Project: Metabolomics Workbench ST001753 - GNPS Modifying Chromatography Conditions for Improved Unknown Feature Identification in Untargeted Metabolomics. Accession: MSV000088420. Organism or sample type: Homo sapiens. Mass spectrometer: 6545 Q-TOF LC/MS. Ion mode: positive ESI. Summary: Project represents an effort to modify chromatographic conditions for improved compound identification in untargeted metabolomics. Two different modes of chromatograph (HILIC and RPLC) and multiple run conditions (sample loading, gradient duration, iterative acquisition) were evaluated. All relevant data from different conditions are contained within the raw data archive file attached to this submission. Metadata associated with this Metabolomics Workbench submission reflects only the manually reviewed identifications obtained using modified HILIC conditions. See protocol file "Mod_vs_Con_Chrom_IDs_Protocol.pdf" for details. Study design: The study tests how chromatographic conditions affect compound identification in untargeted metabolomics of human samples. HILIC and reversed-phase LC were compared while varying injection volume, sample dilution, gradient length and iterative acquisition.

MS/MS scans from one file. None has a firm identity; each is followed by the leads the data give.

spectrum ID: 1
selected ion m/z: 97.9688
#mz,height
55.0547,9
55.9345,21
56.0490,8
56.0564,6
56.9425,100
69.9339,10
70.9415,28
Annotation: Likely inorganic or metal-containing ion.

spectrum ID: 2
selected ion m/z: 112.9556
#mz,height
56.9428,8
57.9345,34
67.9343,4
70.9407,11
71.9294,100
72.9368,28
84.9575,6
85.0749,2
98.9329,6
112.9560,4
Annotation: Likely inorganic or metal-containing ion.

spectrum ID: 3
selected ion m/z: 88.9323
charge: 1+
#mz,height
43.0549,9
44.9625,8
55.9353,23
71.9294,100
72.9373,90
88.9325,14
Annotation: Likely inorganic or metal-containing ion.

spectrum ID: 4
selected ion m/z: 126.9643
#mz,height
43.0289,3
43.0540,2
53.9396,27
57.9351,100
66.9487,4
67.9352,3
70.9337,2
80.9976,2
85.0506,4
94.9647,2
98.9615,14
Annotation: Likely inorganic or metal-containing ion.

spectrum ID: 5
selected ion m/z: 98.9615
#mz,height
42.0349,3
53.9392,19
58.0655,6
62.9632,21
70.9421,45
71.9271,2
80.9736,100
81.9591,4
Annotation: Likely inorganic or metal-containing ion.

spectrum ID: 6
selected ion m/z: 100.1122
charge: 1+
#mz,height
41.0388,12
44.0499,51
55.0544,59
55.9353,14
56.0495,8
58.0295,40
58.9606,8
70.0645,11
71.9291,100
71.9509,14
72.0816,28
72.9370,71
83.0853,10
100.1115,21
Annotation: Ion C6H14N+, likely [M+H]+ of C6H13N; structure open.

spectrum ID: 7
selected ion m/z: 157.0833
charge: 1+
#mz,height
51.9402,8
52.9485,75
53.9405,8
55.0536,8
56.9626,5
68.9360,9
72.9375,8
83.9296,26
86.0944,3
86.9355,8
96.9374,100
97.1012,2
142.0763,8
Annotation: Likely inorganic or metal-containing ion.

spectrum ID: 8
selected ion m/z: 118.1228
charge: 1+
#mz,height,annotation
44.0500,44,C2H6N+ loss of C4H10O
45.0338,18,C2H5O+ loss of C4H11N
46.0653,6,C2H8N+ loss of C4H8O
55.9345,4,
58.0654,76,C3H8N+ loss of C3H8O
59.0732,100,
70.0640,2,
71.9294,3,
72.0813,29,C4H10N+ loss of C2H6O
72.9370,6,
74.0610,2,
74.0967,14,C4H12N+ loss of C2H4O
100.1117,25,C6H14N+ loss of H2O
118.1221,15,C6H16NO+ (precursor)
Annotation: [M+H]+ of C6H15NO, probably N,N-Diethylethanolamine, CCN(CC)CCO. Likely class: Organonitrogen compounds.
Chance of each structure for C6H15NO [M+H]+: 0.80 N,N-Diethylethanolamine, CCN(CC)CCO | 0.20 none of these

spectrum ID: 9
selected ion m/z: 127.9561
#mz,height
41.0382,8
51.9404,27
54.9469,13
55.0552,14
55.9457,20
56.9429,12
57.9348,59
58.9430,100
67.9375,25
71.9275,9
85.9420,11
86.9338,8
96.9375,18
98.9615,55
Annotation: Likely inorganic or metal-containing ion.

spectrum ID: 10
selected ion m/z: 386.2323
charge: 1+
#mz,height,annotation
105.0686,3,
117.0694,14,C9H9+
131.0861,28,C10H11+
145.1014,3,
167.0682,3,
173.1330,39,C13H17+
186.1463,3,
189.0901,4,C12H13O2+
219.1346,6,
277.1955,4,C21H25+
314.2941,3,
323.1999,100,C22H27O2+ loss of CH5NO2
324.2022,15,
333.1865,3,
Annotation: Tentatively CC(C(=O)O)c1ccc(CCCCCc2ccc(C(C)C(=O)O)cc2)cc1 (C23H28O4, [M+NH4]+).
Chance of each structure for C23H28O4 [M+NH4]+: 0.52 CC(C(=O)O)c1ccc(CCCCCc2ccc(C(C)C(=O)O)cc2)cc1 | 0.09 2-[4-[7-[4-(carboxymethyl)phenyl]heptyl]phenyl]acetic acid, O=C(O)Cc1ccc(CCCCCCCc2ccc(CC(=O)O)cc2)cc1 | 0.05 CC(C(=O)O)c1ccc(CC(C)(C)Cc2ccc(C(C)C(=O)O)cc2)cc1 | 0.34 none of these

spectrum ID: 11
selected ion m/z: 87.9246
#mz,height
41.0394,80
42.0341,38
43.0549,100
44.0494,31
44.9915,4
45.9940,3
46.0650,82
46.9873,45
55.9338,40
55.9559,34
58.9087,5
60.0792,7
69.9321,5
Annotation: No annotation.

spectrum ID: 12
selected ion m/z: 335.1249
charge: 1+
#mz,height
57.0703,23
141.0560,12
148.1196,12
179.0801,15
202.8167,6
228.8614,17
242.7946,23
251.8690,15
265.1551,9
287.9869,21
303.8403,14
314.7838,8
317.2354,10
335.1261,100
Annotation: Fragments with one fitting formula: 57.0703 C4H9+.

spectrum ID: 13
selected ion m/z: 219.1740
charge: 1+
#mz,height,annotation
41.0386,5,C3H5+
57.0698,46,C4H9+
57.9348,6,
69.0708,5,
84.9982,7,
105.0695,8,C8H9+
121.1002,6,C9H13+ loss of C6H10O
131.0844,7,C10H11+ loss of C5H12O
135.0810,10,C9H11O+ loss of C6H12
144.9160,8,
163.1113,13,C11H15O+ loss of C4H8
173.0486,5,
203.1452,13,
219.1725,100,C15H23O+ (precursor)
Annotation: Ion C15H23O+, likely [M+H]+ of C15H22O; structure open.

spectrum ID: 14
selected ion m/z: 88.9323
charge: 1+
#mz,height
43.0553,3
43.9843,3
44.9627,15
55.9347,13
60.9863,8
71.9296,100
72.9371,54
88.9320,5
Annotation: Likely inorganic or metal-containing ion.

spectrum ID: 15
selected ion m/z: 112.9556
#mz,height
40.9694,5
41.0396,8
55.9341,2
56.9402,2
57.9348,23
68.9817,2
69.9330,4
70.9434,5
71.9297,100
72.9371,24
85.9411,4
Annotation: Likely inorganic or metal-containing ion.
